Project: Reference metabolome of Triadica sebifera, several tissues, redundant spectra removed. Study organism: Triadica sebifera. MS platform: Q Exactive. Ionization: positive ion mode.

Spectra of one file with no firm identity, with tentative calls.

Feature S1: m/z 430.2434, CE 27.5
above 50% of base peak: 70.0123, 70.0659 [C4H8N+], 85.0290 [C4H5O2+], 86.0971 [C5H12N+], 95.0859 [C7H11+], 207.1371 | 20-50%: 108.0810 [C7H10N+], 123.0805 [C8H11O+], 130.0861 [C6H12NO2+], 250.1799 [C15H24NO2+]
ID: Tentative composition C21H36NO8+. Confidence 0.83.

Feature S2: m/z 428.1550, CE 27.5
above 50% of base peak: 223.0600 [C11H11O5+] | 20-50%: 177.0549 [C10H9O3+], 205.0865 [C12H13O3+], 266.1021 [C13H16NO5+] | 5-20%: 81.0341 [C5H5O+], 81.0706 [C6H9+], 85.0292 [C4H5O2+], 109.0285 [C6H5O2+], 303.0124, 359.0293
ID: Tentative composition C19H26NO10+. Confidence 0.81.

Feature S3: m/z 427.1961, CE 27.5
above 50% of base peak: 81.0342 [C5H5O+], 95.0861 [C7H11+], 427.1964 [C21H31O9+ (precursor)] | 20-50%: 69.0343 [C4H5O+], 81.0706 [C6H9+], 93.0704 [C7H9+], 97.0289 [C5H5O2+], 107.0859 [C8H11+], 121.1014 [C9H13+], 135.1170 [C10H15+]
ID: Tentative composition C21H31O9+. Confidence 0.81.
